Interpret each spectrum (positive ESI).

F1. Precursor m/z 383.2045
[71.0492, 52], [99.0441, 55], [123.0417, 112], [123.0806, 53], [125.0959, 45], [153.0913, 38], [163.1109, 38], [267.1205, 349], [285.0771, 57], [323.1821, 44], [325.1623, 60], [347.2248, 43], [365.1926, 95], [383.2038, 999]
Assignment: Best ion formula, uncertain: C18H32NaO7+. Confidence 0.61. Elutes at 196 s.
Peak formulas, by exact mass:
- 71.0492 C4H7O+
- 99.0441 C5H7O2+
- 123.0417 C5H8NaO2+
- 123.0806 C8H11O+
- 125.0959 C8H13O+
- 153.0913 C9H13O2+
- 163.1109 C11H15O+
- 267.1205 C12H20NaO5+
- 323.1821 C16H28NaO5+ (loss of C2H4O2)
- 325.1623 C15H26NaO6+ (loss of C3H6O)
- 365.1926 C18H30NaO6+ (loss of H2O)
- 383.2038 precursor

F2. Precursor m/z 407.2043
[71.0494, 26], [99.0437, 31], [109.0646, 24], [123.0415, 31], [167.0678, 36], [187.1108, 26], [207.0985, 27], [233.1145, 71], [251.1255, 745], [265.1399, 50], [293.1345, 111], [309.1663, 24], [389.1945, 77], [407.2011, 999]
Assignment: Neutral losses: H2O to 389.1945. Tentative formulas, best first: C20H32NaO7+ (score 0.72, explains 83%). Top candidate: [M+Na]+ of C20H32O7. Under C20H32NaO7+: assigned ions: 389.1945 C20H30NaO6+, 251.1255 C12H20NaO4+, 233.1145 C12H18NaO3+, 167.0678 C7H12NaO3+, 123.0415 C5H8NaO2+, 99.0437 C5H7O2+. Elutes at 204 s.

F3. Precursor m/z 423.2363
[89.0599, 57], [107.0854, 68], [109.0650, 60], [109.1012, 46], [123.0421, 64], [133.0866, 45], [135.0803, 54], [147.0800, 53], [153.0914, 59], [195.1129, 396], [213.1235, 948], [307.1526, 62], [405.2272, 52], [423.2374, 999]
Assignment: Best ion formula, uncertain: C21H36NaO7+. This scan alone may not settle the call. Elutes at 206 s.

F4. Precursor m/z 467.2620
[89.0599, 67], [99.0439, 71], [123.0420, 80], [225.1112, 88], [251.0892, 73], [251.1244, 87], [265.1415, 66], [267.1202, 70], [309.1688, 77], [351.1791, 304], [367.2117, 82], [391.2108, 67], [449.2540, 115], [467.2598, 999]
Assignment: C23H40NaO8+; most likely C23H40O8 as [M+Na]+. No structure assigned. Confidence 0.77. Elutes at 209 s.
Peak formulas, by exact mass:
- 89.0599 C4H9O2+
- 99.0439 C5H7O2+
- 123.0420 C5H8NaO2+
- 251.0892 C11H16NaO5+
- 265.1415 C13H22NaO4+
- 267.1202 C12H20NaO5+
- 309.1688 C17H25O5+
- 351.1791 C17H28NaO6+
- 367.2117 C20H31O6+
- 467.2598 precursor

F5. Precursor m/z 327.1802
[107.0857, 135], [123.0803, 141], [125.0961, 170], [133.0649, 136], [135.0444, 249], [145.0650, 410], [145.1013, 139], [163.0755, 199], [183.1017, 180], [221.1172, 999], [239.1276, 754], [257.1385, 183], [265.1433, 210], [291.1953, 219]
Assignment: C17H27O6+; most likely C17H26O6 as [M+H]+. No structure assigned. Confidence 0.80. Elutes at 205 s.
Peak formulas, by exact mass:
- 107.0857 C8H11+
- 123.0803 C8H11O+
- 125.0961 C8H13O+
- 133.0649 C9H9O+
- 135.0444 C8H7O2+
- 145.0650 C10H9O+
- 145.1013 C11H13+
- 163.0755 C10H11O2+
- 183.1017 C10H15O3+
- 221.1172 C13H17O3+
- 239.1276 C13H19O4+ (loss of C4H8O2)
- 257.1385 C13H21O5+ (loss of C4H6O)
- 265.1433 C15H21O4+ (loss of C2H6O2)

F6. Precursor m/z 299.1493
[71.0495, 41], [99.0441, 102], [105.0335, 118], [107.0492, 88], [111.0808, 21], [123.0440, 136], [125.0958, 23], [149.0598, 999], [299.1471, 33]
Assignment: Tentatively 2-[2-[2-(2-hydroxyethoxy)ethoxy]ethoxy]ethyl benzoate, O=C(OCCOCCOCCOCCO)c1ccccc1 (C15H22O6, [M+H]+). Confidence 0.65. Elutes at 201 s.
Structure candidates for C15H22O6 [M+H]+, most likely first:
- 2-[2-[2-(2-hydroxyethoxy)ethoxy]ethoxy]ethyl benzoate, O=C(OCCOCCOCCOCCO)c1ccccc1, p=0.65
- other, p=0.35
Peak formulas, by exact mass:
- 71.0495 C4H7O+
- 99.0441 C5H7O2+
- 105.0335 C7H5O+
- 107.0492 C7H7O+
- 123.0440 C7H7O2+
- 149.0598 C9H9O2+
- 299.1471 precursor

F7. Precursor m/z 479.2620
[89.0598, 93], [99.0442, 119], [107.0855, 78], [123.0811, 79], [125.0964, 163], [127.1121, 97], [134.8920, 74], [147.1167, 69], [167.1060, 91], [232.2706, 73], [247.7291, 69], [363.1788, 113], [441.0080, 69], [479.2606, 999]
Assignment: Best ion formula, uncertain: C24H40NaO8+. This scan alone may not settle the call. Confidence 0.77. Elutes at 211 s.
Peak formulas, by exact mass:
- 89.0598 C4H9O2+
- 99.0442 C5H7O2+
- 107.0855 C8H11+
- 123.0811 C8H11O+
- 125.0964 C8H13O+
- 127.1121 C8H15O+
- 147.1167 C11H15+
- 167.1060 C10H15O2+
- 363.1788 C18H28NaO6+
- 479.2606 precursor

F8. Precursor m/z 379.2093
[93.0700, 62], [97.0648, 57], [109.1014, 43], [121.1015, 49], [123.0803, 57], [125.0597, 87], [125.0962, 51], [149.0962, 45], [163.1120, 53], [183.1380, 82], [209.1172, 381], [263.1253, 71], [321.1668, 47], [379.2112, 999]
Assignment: Best ion formula, uncertain: C19H32NaO6+. This scan alone may not settle the call. Confidence 0.81. Elutes at 199 s.
Peak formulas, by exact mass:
- 93.0700 C7H9+
- 97.0648 C6H9O+
- 109.1014 C8H13+
- 121.1015 C9H13+
- 123.0803 C8H11O+
- 125.0597 C7H9O2+
- 125.0962 C8H13O+
- 149.0962 C10H13O+
- 163.1120 C11H15O+
- 183.1380 C11H19O2+
- 209.1172 C12H17O3+
- 263.1253 C13H20NaO4+
- 321.1668 C16H26NaO5+ (loss of C3H6O)
- 379.2112 precursor

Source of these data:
Organism or sample type: Homo sapiens
Mass spectrometer: Q Exactive
Material: skin swab
Extract: ethanol-water (1:1)
Clinical group: Staphylococcus aureus device infection
Method: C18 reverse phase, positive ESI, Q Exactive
Treatment: bacteriophage therapy with antibiotics
Time: day 2
Data set: Bacteriophage
Keywords: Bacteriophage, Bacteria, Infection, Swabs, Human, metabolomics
